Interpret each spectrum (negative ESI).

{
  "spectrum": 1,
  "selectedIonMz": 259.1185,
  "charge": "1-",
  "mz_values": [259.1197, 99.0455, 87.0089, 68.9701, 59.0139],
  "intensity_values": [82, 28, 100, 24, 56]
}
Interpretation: Likely formula C12H20O6 ([M-H]-, ion C12H19O6-). Estimated probability 0.71. tR 18.7 min. Collision energy 30.
Candidates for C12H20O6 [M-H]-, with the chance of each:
- CC1(C)C(O)C1(O)C1OC2(O)C(C)(C)C2(O)C1O (0.09)
- 8-[(2S,4S)-2,4-dihydroxy-3-oxooxolan-2-yl]octanoic acid, O=C(O)CCCCCCCC1(O)OCC(O)C1=O (0.08)
- 2,4-dihydroxy-2,4-dimethyl-3,5-dioxodecanoic acid, CCCCCC(=O)C(C)(O)C(=O)C(C)(O)C(=O)O (0.04)
- not listed (0.79)
Peaks:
- 259.1197: precursor
- 99.0455: C5H7O2-
- 87.0089: C3H3O3-
- 59.0139: C2H3O2-

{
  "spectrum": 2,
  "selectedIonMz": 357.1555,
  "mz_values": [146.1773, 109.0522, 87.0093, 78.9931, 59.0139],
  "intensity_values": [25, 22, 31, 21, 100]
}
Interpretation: Best ion formula, uncertain: C17H25O8-. Estimated probability 0.76. The spectrum may be mixed. tR 18.7 min. Collision energy 30.
Peaks:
- 87.0093: C3H3O3-
- 59.0139: C2H3O2-

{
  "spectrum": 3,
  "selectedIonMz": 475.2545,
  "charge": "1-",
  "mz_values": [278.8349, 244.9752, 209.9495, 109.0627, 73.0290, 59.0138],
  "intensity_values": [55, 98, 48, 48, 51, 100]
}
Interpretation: Best ion formula, uncertain: C23H39O10-. Another ion of the same compound would help confirm this. Some main peaks are unassigned, so the spectrum may be mixed. tR 18.7 min. Collision energy 30.

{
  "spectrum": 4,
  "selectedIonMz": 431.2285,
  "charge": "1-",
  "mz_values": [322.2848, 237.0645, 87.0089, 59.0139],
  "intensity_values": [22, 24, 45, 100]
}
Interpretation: Ion formula C21H35O9-; adduct and structure open. A better scan would help confirm this. Estimated probability 0.98. tR 18.7 min. Collision energy 30.
Peaks:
- 87.0089: C3H3O3-
- 59.0139: C2H3O2-

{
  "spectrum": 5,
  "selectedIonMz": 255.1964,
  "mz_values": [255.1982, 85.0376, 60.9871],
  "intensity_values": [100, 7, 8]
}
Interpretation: Best ion formula, uncertain: C15H27O3-. A better scan would help confirm this. The spectrum may be mixed. tR 18.7 min. Collision energy 30.

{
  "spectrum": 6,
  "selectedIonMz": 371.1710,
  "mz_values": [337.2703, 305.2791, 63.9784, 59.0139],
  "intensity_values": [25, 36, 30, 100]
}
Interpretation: Best ion formula, uncertain: C18H27O8-. A better scan would help confirm this. Estimated probability 0.88. The spectrum may be mixed. tR 18.7 min. Collision energy 30.
Peaks:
- 59.0139: C2H3O2-

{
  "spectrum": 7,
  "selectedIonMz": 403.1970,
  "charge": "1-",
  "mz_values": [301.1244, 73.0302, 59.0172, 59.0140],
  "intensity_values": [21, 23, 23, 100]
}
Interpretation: Best ion formula, uncertain: C19H31O9-. Estimated probability 0.85. The spectrum may be mixed. tR 18.7 min. Collision energy 30.
Peaks:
- 73.0302: C3H5O2-
- 59.0140: C2H3O2-

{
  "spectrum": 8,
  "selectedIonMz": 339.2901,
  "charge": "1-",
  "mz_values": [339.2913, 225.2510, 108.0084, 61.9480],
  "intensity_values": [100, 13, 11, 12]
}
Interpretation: Best ion formula, uncertain: C21H39O3-. The spectrum may be mixed. tR 18.7 min. Collision energy 30.

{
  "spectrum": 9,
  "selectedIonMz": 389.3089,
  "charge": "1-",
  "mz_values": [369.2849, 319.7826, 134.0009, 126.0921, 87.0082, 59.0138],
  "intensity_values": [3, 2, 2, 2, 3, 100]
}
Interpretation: Best ion formula, uncertain: C22H45O3S-. A better scan would help confirm this. Estimated probability 0.71. tR 18.7 min. Collision energy 30.
Peaks:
- 59.0138: C2H3O2-

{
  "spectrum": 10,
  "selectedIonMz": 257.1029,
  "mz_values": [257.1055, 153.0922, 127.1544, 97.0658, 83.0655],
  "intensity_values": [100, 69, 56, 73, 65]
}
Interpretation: Best ion formula, uncertain: C12H17O6-. Estimated probability 0.85. The spectrum may be mixed. tR 18.7 min. Collision energy 30.
Peaks:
- 257.1055: precursor
- 153.0922: C9H13O2-
- 97.0658: C6H9O-

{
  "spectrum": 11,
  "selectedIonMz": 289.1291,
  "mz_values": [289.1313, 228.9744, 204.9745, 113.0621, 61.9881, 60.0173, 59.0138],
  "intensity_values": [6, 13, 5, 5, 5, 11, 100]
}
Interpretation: Best ion formula, uncertain: C13H21O7-. A better scan would help confirm this. Estimated probability 0.79. The spectrum may be mixed. tR 18.7 min. Collision energy 30.
Peaks:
- 289.1313: precursor
- 59.0138: C2H3O2-

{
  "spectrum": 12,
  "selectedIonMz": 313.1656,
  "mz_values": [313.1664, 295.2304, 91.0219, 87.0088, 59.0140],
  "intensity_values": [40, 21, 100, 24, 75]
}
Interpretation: Best ion formula, uncertain: C16H25O6-. A better scan would help confirm this. The spectrum may be mixed. tR 18.7 min. Collision energy 30.

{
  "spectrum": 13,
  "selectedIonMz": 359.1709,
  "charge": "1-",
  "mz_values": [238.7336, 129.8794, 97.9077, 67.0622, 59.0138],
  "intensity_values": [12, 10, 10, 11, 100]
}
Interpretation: Best ion formula, uncertain: C17H27O8-. Estimated probability 0.52. tR 18.7 min. Collision energy 30.
Peaks:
- 59.0138: C2H3O2-

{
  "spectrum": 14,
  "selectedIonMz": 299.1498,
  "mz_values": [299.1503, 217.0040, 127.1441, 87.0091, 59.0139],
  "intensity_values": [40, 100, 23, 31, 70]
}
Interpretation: Ion formula C15H23O6-; adduct and structure open. Another ion of the same compound would help confirm this. The spectrum may be mixed. tR 18.7 min. Collision energy 30.

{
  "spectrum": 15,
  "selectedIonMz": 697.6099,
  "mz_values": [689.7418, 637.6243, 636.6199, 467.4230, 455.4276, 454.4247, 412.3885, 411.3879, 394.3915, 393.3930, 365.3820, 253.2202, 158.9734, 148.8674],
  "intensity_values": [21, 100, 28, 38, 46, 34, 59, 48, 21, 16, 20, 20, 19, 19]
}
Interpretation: Likely inorganic or metal-containing ion. A better scan would help confirm this. Estimated probability 0.78. The spectrum may be mixed. tR 18.7 min. Collision energy 30.

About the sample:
Source: Caenorhabditis elegans
Instrument: Thermo Orbitrap ID-X Tribrid
Genotype: wild type
Time: day 1 adult
Medium: NGM plates with OP50, 51 mM NaCl
Material: whole worms (day 1 adults)
Method: negative mode lipidomics, C18
Sample: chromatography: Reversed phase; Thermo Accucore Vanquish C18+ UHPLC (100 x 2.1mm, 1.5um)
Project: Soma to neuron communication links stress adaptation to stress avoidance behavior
